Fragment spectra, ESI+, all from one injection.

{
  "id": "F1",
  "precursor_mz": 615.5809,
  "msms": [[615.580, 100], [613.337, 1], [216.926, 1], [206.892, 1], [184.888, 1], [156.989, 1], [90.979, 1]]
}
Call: Likely inorganic or metal-containing ion. This scan alone may not settle the call. Estimated probability 0.78. Observed at 720 s.

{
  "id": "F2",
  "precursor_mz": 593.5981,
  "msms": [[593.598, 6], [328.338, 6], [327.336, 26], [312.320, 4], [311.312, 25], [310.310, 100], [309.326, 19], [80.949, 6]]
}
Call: Fragment formulas: 327.336 C20H43N2O+, 310.310 C20H40NO+. Likely CCCCCCCCCCCCCCCCCC(=O)NCCNC(=O)CCCCCCCCCCCCCCCCC or a close isomer (C38H76N2O2, [M+H]+). Likely class: Fatty Acyls. Estimated probability 0.75. Observed at 723 s.
Candidates for C38H76N2O2 [M+H]+, with the chance of each: CCCCCCCCCCCCCCCCCC(=O)NCCNC(=O)CCCCCCCCCCCCCCCCC: 0.75; something else: 0.25

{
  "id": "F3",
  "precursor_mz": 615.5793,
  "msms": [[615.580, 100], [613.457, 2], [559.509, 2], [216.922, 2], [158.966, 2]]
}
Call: Likely inorganic or metal-containing ion. Estimated probability 0.65. Observed at 715 s.

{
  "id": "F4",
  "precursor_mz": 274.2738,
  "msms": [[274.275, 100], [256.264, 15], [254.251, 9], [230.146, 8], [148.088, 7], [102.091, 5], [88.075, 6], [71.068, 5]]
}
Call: Precursor loses H2O to 256.264. Fragments: 256.264 C16H34NO+, 88.075 C4H10NO+. Tentatively Lauryldiethanolamine, CCCCCCCCCCCCN(CCO)CCO or a related isomer (C16H35NO2, [M+H]+). Observed at 727 s.

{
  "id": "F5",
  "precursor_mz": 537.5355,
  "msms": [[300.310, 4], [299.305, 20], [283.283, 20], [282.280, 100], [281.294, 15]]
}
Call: Assigned ions: 299.305 C18H39N2O+, 282.280 C18H36NO+, 281.294 C18H37N2+. Tentatively N-[2-(hexadecanoylamino)ethyl]hexadecanamide, CCCCCCCCCCCCCCCC(=O)NCCNC(=O)CCCCCCCCCCCCCCC or a related isomer (C34H68N2O2, [M+H]+). Likely class: Fatty Acyls. Estimated probability 0.68. Observed at 691 s.
Candidates for C34H68N2O2 [M+H]+, with the chance of each: N-[2-(hexadecanoylamino)ethyl]hexadecanamide, CCCCCCCCCCCCCCCC(=O)NCCNC(=O)CCCCCCCCCCCCCCC: 0.68; something else: 0.32

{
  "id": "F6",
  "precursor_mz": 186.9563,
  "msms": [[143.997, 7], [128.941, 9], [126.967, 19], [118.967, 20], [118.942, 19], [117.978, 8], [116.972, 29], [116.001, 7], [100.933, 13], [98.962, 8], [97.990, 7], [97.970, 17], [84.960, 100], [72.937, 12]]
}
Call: Likely inorganic or metal-containing ion. Estimated probability 0.80. Observed at 743 s.

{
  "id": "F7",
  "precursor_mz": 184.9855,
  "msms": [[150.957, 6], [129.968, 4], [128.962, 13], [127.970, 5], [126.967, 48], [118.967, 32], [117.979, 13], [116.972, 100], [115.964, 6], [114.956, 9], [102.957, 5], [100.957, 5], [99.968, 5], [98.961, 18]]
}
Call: Likely inorganic or metal-containing ion. Estimated probability 0.80. Observed at 734 s.

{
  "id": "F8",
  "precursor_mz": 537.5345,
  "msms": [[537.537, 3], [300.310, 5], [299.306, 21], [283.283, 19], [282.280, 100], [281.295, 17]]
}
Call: Peaks explained: 299.306 C18H39N2O+, 282.280 C18H36NO+. Tentatively N-[2-(hexadecanoylamino)ethyl]hexadecanamide, CCCCCCCCCCCCCCCC(=O)NCCNC(=O)CCCCCCCCCCCCCCC or a related isomer (C34H68N2O2, [M+H]+). Likely class: Fatty Acyls. Estimated probability 0.68. Observed at 689 s.
Candidates for C34H68N2O2 [M+H]+, with the chance of each: N-[2-(hexadecanoylamino)ethyl]hexadecanamide, CCCCCCCCCCCCCCCC(=O)NCCNC(=O)CCCCCCCCCCCCCCC: 0.68; something else: 0.32

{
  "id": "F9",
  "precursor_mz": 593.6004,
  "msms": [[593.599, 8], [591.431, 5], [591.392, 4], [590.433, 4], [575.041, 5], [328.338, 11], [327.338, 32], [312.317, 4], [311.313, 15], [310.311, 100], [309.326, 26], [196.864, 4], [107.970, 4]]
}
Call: Ranked ion formulas (unconfirmed): C38H77N2O2+ (score 0.27, explains 49%). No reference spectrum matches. Observed at 717 s.

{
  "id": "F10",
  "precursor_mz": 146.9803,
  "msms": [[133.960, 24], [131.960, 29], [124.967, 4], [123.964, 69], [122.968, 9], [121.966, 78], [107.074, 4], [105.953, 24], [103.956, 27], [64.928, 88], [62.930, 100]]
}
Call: Likely inorganic or metal-containing ion. Estimated probability 0.80. Observed at 727 s.

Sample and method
Acquired on: maXis
Run type: blank
Study: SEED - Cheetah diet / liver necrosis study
